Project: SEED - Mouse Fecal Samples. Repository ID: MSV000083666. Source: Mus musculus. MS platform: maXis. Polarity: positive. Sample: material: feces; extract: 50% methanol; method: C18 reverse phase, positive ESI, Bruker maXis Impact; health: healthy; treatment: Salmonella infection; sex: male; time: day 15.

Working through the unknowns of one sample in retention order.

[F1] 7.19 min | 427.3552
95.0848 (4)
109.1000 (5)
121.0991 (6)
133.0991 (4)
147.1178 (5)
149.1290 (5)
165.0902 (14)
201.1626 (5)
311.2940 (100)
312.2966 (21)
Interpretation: The ion is C29H47O2+. This scan alone may not settle the call.

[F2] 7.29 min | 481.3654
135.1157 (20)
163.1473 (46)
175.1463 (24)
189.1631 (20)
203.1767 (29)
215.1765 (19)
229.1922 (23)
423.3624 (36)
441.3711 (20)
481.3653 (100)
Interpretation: Assigned ions: 441.3711 C30H49O2+, 175.1463 C13H19+, 163.1473 C12H19+, 135.1157 C10H15+. Likely formula C30H50O3 ([M+Na]+, ion C30H50NaO3+).

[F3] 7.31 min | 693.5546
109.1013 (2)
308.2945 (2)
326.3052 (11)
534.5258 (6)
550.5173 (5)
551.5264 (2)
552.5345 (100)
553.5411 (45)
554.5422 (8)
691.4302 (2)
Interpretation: Losses from the precursor: C2H8NO4P to 552.5345. Likely formula C37H77N2O7P ([M+H]+, ion C37H78N2O7P+). This scan alone may not settle the call.

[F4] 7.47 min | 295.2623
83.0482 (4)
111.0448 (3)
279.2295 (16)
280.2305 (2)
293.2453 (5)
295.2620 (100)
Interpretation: Assigned ions: 279.2295 C18H31O2+, 83.0482 C5H7O+. Best ion formula, uncertain: C19H35O2+.
Chance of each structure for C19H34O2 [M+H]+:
Sterculic acid, CCCCCCCCC1=C(CCCCCCCC(=O)O)C1 (0.10)
none of these (0.90)

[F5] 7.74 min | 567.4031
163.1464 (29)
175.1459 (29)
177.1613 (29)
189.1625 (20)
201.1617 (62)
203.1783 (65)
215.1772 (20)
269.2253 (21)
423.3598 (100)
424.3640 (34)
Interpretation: Assigned ions: 423.3598 C30H47O+, 203.1783 C15H23+, 201.1617 C15H21+. Best ion formula, uncertain: C36H55O5+.
Chance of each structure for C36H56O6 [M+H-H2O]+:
CC1=C(O)C(=O)CC(OC2CC(C)(C)CC3C4=CCC5C6(C)CCC(O)C(C)(CO)C6CCC5(C)C4(C)CCC23C)O1 (0.14)
none of these (0.86)

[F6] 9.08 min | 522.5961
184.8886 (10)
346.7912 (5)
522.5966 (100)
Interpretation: Best ion formula, uncertain: C36H76N+. This scan alone may not settle the call.

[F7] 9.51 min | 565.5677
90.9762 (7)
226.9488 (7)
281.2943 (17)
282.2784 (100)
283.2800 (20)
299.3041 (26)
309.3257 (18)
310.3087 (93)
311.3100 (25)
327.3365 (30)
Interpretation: Tentatively N-[2-(hexadecanoylamino)ethyl]octadecanamide, CCCCCCCCCCCCCCCCCC(=O)NCCNC(=O)CCCCCCCCCCCCCCC or a related isomer (C36H72N2O2, [M+H]+). This scan alone may not settle the call.
Chance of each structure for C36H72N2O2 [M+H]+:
N-[2-(hexadecanoylamino)ethyl]octadecanamide, CCCCCCCCCCCCCCCCCC(=O)NCCNC(=O)CCCCCCCCCCCCCCC (0.69)
none of these (0.31)

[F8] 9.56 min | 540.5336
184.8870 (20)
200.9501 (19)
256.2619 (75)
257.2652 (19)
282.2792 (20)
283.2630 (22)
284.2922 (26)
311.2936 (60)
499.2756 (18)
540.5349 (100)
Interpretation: Best ion formula, uncertain: C34H70NO3+. This scan alone may not settle the call.

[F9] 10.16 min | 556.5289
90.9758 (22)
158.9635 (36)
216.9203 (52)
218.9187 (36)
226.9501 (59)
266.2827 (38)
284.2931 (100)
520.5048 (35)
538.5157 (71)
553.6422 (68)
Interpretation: Losses from the precursor: H2O to 538.5157, 2 H2O to 520.5048. Likely formula C34H69NO4 ([M+H]+, ion C34H70NO4+). Much of the strong signal is not assigned to this ion.

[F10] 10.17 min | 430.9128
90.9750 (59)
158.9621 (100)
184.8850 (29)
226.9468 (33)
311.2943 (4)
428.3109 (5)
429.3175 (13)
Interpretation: Likely salt cluster ion: C6H6O12Na7+.

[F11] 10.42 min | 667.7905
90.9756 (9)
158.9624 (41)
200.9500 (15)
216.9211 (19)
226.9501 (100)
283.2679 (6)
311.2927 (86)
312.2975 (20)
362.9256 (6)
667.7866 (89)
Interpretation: Likely inorganic or metal-containing ion.

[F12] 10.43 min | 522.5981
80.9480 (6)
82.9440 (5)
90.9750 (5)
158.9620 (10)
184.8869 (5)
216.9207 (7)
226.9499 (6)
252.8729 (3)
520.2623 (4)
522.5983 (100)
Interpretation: Likely inorganic or metal-containing ion.

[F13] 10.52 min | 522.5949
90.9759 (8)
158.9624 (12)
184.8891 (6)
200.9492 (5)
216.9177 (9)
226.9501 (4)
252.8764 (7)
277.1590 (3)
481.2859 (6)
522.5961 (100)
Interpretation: Likely inorganic or metal-containing ion.

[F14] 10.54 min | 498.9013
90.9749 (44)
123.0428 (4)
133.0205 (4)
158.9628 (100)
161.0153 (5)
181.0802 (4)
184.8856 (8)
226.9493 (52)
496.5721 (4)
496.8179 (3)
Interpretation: Likely salt cluster ion: C7H3O10F6Na6+.

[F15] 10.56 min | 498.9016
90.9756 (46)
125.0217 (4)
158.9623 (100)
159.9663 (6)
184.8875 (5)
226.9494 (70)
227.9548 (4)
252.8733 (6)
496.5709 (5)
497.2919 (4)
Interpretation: Likely salt cluster ion: C7H3O10F6Na6+.
